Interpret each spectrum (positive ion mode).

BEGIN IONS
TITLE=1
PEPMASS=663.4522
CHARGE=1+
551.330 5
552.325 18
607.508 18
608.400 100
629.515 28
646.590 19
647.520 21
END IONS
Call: The ion is C42H64O4P+. A better scan would help confirm this. Some main peaks are unassigned, so the spectrum may be mixed. RT = 23.6 min

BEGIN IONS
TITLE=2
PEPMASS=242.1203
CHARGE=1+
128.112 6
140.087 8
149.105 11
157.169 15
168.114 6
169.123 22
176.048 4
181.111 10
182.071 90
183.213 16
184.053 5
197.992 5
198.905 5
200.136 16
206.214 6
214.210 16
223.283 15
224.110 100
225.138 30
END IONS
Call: Ion formula probably C12H20NO2S+. Some main peaks are unassigned, so the spectrum may be mixed. RT = 23.6 min

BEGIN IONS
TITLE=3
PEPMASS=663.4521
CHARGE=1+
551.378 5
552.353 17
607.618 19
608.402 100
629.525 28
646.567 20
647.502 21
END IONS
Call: The ion is C42H64O4P+. A better scan would help confirm this. Some main peaks are unassigned, so the spectrum may be mixed. RT = 23.9 min

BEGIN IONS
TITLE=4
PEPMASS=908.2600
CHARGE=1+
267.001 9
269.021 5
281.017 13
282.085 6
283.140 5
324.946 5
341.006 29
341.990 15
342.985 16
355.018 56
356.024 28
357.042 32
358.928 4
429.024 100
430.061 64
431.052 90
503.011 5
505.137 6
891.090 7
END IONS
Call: Likely siloxane background ion. A better scan would help confirm this. Confidence 0.93. RT = 24.0 min

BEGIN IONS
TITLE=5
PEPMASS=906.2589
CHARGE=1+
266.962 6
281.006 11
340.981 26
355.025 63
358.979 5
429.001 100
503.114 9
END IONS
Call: Likely siloxane background ion. A better scan would help confirm this. Confidence 0.93. RT = 24.1 min

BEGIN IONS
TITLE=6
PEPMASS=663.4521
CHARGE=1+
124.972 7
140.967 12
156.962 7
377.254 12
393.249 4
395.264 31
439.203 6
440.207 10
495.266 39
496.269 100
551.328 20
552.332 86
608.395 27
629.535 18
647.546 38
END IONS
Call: Ion formula probably C42H64O4P+. Some main peaks are unassigned, so the spectrum may be mixed. RT = 24.3 min

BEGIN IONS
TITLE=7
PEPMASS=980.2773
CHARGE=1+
221.008 6
248.951 5
265.056 5 C9H13O9+
266.948 9 C2H3O15+
281.016 73
298.953 12
324.932 7
340.982 37 C5H9O17+
355.017 54
358.908 8
414.988 12
429.015 100
502.981 84
963.091 6
END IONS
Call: Likely formula C45H51NO22 ([M+Na]+, ion C45H51NNaO22+). A better scan would help confirm this. Confidence 0.83. RT = 24.5 min

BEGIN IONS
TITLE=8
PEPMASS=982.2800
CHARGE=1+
221.094 8
248.972 9 C3H5O13+
250.010 4
264.963 9
266.954 12
269.079 9
281.041 96
282.032 33
283.017 36 C7H9NO11+•
285.008 5 C7H9O12+
295.133 5 C19H19O3+
299.028 16 C11H9NO9+•
299.985 7 C6H6NO13+
300.965 7 C6H5O14+
324.958 9
340.972 44
341.979 14 C4H8NO17+
342.980 23
355.007 60
356.026 24 C13H10NO11+
357.036 35
358.985 9
414.974 14
416.055 6
417.040 12
428.420 4
429.064 100
430.109 55 C28H16NO4+
431.023 66 C19H11O12+
503.064 68
504.088 48
505.059 70
964.233 5
965.118 11
END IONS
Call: Ion formula probably C43H52NO25+. Confidence 0.59. RT = 24.5 min

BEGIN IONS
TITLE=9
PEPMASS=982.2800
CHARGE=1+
221.088 15
222.047 7
264.996 5
267.026 13
267.986 7
268.950 6
281.065 100 C13H13O7+
282.115 26
283.055 19
285.144 6
297.324 4
299.012 17 C7H9NO12+•
324.994 8
327.093 11 C11H19O11+
341.049 51 C14H13O10+
342.003 11
343.093 26
355.103 61 C16H19O9+
356.155 26 C13H26NO10+
357.135 43 C20H21O6+
359.374 6
415.060 8
416.055 6
417.136 5
429.060 83 C24H13O8+
430.059 48
431.064 79
503.080 40
504.115 37 C23H22NO12+
505.193 56
577.111 4 C15H29O23+
938.953 4
965.139 6
END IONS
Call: Ion formula probably C43H52NO25+. A better scan would help confirm this. Confidence 0.75. RT = 24.7 min

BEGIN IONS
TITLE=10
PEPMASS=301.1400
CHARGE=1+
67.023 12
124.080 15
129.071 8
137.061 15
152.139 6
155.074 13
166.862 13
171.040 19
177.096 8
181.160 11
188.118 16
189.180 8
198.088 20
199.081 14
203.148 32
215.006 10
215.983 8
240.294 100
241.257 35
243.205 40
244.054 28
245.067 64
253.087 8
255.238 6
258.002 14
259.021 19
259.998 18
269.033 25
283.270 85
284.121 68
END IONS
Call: Ion formula probably C16H22NaO4+. A better scan would help confirm this. RT = 24.8 min

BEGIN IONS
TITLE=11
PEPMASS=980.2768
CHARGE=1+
221.028 8
248.983 5
264.901 12
266.990 10
280.960 74
282.000 39
294.996 5
298.912 13 C3NaO15+
299.972 8
324.959 8
340.940 33
341.896 20
354.964 56 C5H7O18+
355.941 31
358.973 7
414.989 14
416.020 8
428.978 100
429.983 74
502.912 59
504.012 63
893.945 9
919.792 12
920.892 8
921.775 8
923.809 7
934.881 4
952.725 4
962.770 29
963.804 38
END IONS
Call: Likely formula C45H51NO22 ([M+Na]+, ion C45H51NNaO22+). A better scan would help confirm this. Confidence 0.90. RT = 24.9 min

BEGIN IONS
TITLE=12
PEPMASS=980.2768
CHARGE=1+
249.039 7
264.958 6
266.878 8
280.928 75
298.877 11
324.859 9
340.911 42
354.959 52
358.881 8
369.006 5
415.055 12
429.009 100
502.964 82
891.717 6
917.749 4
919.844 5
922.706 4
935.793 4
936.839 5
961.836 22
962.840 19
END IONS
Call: Likely siloxane background ion. A better scan would help confirm this. Confidence 0.93. RT = 24.9 min

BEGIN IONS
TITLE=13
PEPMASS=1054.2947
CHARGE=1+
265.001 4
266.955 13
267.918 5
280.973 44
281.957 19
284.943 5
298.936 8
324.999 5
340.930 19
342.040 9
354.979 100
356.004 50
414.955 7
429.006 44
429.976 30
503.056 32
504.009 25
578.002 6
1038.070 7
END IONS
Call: Likely siloxane background ion. A better scan would help confirm this. Confidence 0.93. RT = 24.9 min

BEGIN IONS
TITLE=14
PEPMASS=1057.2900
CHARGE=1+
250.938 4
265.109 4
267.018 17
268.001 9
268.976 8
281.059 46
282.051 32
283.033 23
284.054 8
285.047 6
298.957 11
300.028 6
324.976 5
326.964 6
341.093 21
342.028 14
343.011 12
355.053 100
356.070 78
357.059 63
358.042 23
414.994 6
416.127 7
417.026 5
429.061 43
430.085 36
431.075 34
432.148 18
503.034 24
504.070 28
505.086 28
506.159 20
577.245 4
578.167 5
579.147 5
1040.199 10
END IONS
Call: Likely siloxane background ion. A better scan would help confirm this. Confidence 0.93. RT = 24.9 min

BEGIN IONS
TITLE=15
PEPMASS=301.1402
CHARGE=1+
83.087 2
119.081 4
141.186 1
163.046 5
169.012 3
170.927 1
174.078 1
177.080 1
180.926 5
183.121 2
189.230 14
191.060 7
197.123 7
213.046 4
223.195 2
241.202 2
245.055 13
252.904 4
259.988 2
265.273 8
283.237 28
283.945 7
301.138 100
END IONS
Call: By mass alone: 119.081 C4H11N2O2+, 83.087 C6H11+. No formula scored well. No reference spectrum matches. RT = 25.0 min

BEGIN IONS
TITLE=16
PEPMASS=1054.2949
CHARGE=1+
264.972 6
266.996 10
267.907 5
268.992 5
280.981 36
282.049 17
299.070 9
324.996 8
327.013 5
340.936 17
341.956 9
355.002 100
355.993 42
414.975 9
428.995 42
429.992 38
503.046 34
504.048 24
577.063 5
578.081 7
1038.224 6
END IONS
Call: Likely siloxane background ion. A better scan would help confirm this. Confidence 0.93. RT = 25.1 min

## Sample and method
Acquired on: LTQ Velos ETD
Method: LC-MS/MS lipidomics positive mode
Run type: blank
Study: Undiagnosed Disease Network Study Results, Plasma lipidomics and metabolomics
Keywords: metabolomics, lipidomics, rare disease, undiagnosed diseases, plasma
